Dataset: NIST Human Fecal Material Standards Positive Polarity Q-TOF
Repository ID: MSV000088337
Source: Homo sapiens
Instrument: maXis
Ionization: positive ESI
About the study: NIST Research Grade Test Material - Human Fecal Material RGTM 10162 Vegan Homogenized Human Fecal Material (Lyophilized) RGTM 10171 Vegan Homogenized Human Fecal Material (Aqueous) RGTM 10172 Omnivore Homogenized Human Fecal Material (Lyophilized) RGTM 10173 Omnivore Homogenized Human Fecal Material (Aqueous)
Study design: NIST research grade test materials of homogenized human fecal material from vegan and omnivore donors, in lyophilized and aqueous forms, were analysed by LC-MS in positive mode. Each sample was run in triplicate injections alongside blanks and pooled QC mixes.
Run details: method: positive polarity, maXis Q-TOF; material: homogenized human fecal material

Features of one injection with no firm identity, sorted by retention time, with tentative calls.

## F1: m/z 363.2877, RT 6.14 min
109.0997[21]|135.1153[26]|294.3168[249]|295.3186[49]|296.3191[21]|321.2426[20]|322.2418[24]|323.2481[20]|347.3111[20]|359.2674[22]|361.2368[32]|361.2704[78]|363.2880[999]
Composition C21H40NaO3+; not identified further. Another ion of the same compound would help confirm this.

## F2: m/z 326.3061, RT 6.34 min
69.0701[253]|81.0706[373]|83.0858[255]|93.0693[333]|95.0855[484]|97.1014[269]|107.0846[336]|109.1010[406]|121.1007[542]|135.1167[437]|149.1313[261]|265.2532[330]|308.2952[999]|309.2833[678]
A weak lead: NAE 18:1, C20H39NO2, [M+H]+.
Annotated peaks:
- 308.2952 C20H38NO+ (loss of H2O)
- 265.2532 C18H33O+ (loss of C2H7NO)
- 149.1313 C11H17+
- 135.1167 C10H15+
- 121.1007 C9H13+
- 109.1010 C8H13+
- 107.0846 C8H11+
- 97.1014 C7H13+
- 95.0855 C7H11+
- 93.0693 C7H9+
- 83.0858 C6H11+
- 81.0706 C6H9+
- 69.0701 C5H9+

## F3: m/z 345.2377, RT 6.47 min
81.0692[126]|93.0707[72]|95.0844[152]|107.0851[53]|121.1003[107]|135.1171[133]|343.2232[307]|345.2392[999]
Best ion formula, uncertain: C20H34NaO3+.
Annotated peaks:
- 345.2392 C20H34NaO3+ precursor
- 135.1171 C10H15+
- 121.1003 C9H13+
- 107.0851 C8H11+
- 95.0844 C7H11+
- 81.0692 C6H9+
